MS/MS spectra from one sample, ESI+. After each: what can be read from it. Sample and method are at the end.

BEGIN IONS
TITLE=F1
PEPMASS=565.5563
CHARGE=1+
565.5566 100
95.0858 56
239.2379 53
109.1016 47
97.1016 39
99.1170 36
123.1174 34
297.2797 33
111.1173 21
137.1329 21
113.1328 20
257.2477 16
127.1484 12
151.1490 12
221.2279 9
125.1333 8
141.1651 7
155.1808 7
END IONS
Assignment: Tentative composition C37H73O3+. This ion alone may not settle the call. tR 1517 s.
Fragment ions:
  95.0858: C7H11+
  97.1016: C7H13+
  99.1170: C7H15+
  109.1016: C8H13+
  111.1173: C8H15+
  113.1328: C8H17+
  123.1174: C9H15+
  125.1333: C9H17+
  127.1484: C9H19+
  137.1329: C10H17+
  141.1651: C10H21+
  151.1490: C11H19+
  155.1808: C11H23+
  221.2279: C16H29+
  239.2379: C16H31O+
  257.2477: C16H33O2+
  297.2797: C19H37O2+
  565.5566: precursor

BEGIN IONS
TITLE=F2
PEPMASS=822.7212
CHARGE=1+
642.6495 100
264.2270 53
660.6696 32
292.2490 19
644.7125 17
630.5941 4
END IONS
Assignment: Composition C50H96NO7+; not identified further. This scan alone may not settle the call. tR 1523 s.

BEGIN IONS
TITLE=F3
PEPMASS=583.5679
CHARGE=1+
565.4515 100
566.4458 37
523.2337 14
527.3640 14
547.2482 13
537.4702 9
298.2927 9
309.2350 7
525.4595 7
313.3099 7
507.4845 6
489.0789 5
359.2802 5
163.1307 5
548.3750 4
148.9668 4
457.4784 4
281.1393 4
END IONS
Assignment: Composition C37H75O4+; not identified further. This scan alone may not settle the call. Much of the strong signal is not assigned to this ion. tR 1519 s.

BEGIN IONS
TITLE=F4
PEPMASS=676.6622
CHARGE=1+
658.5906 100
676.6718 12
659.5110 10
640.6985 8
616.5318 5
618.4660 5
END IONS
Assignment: Likely inorganic or metal-containing ion. tR 1525 s.

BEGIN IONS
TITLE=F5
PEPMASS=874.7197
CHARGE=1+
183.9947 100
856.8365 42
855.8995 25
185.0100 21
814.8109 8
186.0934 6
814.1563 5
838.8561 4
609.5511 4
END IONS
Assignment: A weak lead: PC 42:1, C50H98NO8P, [M+H]+. The selected precursor is its M+2 isotope peak. tR 1516 s.

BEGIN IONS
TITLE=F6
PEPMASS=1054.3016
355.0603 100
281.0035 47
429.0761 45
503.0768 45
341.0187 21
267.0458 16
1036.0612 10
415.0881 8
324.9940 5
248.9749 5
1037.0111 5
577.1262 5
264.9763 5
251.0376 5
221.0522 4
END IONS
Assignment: Likely siloxane background ion. This scan alone may not settle the call. tR 1512 s.

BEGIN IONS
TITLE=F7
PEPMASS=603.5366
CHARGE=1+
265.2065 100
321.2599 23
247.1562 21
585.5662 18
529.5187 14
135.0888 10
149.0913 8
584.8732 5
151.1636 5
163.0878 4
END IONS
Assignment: Tentative composition C39H71O4+. This scan alone may not settle the call. Much of the strong signal is not assigned to this ion. tR 1524 s.

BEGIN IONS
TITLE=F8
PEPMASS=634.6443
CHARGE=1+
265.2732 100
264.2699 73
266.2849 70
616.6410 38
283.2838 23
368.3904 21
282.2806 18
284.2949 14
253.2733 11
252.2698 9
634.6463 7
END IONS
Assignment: Tentative composition C42H82NO2+. The selected precursor is its M+2 isotope peak. tR 1527 s.

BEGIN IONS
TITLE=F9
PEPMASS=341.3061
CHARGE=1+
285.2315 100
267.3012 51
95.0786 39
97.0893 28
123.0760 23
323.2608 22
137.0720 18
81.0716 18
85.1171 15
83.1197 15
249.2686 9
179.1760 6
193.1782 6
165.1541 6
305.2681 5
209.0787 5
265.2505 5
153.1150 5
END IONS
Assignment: Tentative composition C21H41O3+. This scan alone may not settle the call. Much of the strong signal is not assigned to this ion. tR 1515 s.

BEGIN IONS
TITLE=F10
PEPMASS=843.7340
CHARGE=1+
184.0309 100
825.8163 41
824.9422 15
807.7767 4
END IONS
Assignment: Likely the lipid SM 44:1;O2 (C49H99N2O6P, [M+H]+). This scan alone may not settle the call. tR 1518 s.

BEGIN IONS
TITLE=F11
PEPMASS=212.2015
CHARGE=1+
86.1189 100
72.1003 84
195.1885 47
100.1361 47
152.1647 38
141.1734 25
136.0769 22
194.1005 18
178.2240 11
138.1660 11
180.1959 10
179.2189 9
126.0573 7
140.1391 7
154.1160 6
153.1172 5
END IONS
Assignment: Tentative composition C13H26NO+. Much of the strong signal is not assigned to this ion. tR 1525 s.

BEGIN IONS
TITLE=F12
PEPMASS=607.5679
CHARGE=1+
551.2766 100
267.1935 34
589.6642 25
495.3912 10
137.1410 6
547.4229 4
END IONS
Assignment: Composition C39H75O4+; not identified further. This scan alone may not settle the call. Much of the strong signal is not assigned to this ion. tR 1520 s.

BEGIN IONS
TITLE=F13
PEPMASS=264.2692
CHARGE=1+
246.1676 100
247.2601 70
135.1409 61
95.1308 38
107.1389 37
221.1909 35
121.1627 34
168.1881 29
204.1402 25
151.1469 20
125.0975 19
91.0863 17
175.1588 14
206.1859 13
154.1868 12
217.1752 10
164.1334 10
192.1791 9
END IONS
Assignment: Tentative composition C18H34N+. This ion alone may not settle the call. Much of the strong signal is not assigned to this ion. tR 1528 s.

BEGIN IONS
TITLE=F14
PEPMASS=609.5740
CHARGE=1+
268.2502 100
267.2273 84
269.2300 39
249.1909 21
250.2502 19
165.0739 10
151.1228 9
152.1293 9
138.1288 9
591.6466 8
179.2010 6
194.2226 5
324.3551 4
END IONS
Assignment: Tentative composition C39H75O4+. The selected precursor is its M+2 isotope peak. tR 1514 s.

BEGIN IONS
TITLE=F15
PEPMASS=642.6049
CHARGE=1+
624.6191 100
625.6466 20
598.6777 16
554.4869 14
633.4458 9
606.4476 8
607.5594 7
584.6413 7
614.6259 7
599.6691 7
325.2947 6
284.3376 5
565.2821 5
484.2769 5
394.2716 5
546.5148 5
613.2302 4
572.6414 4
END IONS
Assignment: Tentative composition C39H80NO5+. tR 1513 s.

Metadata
Sample origin: Homo sapiens
Acquired on: LTQ Orbitrap Velos
Sample: time: 24 h; treatment: SARS-CoV-2 infection (USA-WA1/2020); strain: HEK293T-ACE2; material: cells
Project: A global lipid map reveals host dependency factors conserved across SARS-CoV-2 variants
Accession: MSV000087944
